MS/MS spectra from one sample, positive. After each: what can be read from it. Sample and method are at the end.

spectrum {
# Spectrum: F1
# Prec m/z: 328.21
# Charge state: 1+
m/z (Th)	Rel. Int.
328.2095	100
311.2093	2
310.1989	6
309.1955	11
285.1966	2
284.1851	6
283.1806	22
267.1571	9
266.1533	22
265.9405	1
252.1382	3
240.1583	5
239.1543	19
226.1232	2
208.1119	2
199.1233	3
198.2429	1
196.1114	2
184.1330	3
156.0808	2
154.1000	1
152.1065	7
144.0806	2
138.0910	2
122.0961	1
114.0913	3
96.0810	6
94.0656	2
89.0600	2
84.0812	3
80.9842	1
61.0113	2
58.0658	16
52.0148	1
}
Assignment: Ion formula C20H27N2O2+; adduct and structure open. The selected precursor is its M+1 isotope peak. Confidence 0.98. Observed at 2.0 min.

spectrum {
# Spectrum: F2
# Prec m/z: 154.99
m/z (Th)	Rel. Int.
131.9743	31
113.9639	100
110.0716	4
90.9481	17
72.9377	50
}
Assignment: Likely inorganic or metal-containing ion. Confidence 0.80. Observed at 2.0 min.

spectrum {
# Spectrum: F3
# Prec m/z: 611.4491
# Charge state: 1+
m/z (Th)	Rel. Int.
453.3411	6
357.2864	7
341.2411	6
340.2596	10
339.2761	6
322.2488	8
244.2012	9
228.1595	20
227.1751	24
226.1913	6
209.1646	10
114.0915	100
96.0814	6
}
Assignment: Small ions: 114.0915 C6H12NO+, 96.0814 C6H10N+. No confident formula. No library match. Observed at 2.0 min.

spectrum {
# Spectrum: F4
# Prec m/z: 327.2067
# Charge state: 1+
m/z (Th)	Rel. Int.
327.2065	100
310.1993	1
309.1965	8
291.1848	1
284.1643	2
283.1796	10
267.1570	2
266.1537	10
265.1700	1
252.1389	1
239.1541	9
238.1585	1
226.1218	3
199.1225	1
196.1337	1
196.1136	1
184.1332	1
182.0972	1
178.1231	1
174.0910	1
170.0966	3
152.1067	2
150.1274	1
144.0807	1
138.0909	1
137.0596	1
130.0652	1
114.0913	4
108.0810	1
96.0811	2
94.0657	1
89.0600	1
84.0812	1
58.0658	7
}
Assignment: Small ions: 170.0966 C12H12N+, 150.1274 C10H16N+, 144.0807 C10H10N+, 130.0652 C9H8N+, 114.0913 C6H12NO+, 108.0810 C7H10N+, 96.0811 C6H10N+, 94.0657 C6H8N+, 89.0600 C4H9O2+, 84.0812 C5H10N+, 58.0658 C3H8N+. No confident formula. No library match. Observed at 2.0 min.

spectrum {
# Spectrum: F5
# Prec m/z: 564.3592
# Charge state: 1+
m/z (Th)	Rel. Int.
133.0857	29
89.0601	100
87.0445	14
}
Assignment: Small ions: 89.0601 C4H9O2+, 87.0445 C4H7O2+. Possible markers: 89.0601 (polyethylene glycol unit). No confident formula. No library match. Observed at 2.0 min.

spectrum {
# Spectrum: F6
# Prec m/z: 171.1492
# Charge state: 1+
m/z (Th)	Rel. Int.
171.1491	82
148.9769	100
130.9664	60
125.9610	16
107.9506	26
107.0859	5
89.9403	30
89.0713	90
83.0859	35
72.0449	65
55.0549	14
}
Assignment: Small ions: 89.0713 C3H9N2O+, 83.0859 C6H11+, 72.0449 C3H6NO+, 55.0549 C4H7+. No confident formula. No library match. Observed at 2.0 min.

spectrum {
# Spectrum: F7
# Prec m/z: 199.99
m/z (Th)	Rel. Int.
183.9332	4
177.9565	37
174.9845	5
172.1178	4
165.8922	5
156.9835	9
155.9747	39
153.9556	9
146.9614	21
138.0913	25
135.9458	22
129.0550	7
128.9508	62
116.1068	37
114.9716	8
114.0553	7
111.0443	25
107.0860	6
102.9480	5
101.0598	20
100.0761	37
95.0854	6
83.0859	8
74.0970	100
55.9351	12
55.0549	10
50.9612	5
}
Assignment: Probably not a sample metabolite as such: iron adduct ion, FeC4H13O3Cl+. Confidence 0.94. Observed at 2.0 min.

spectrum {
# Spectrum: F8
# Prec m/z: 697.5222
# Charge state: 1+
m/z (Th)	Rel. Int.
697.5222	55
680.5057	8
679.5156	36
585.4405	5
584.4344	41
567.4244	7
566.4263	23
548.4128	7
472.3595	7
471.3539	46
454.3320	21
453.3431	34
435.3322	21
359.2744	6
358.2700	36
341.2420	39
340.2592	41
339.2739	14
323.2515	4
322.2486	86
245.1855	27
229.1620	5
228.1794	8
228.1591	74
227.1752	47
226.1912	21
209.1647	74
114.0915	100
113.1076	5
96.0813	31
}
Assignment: Small ions: 114.0915 C6H12NO+, 96.0813 C6H10N+. No confident formula. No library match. Observed at 2.0 min.

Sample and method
Sample origin: Euphorbiaceae
Instrument: Q-Exactive Plus
Preparation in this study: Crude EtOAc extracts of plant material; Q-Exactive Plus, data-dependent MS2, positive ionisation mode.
Setting: New Caledonia
Method: Q-Exactive Plus, ddMS2, positive mode
Extract: ethyl acetate
Material: plant crude extract
Data set: New Caledonian Euphorbiaceae part1
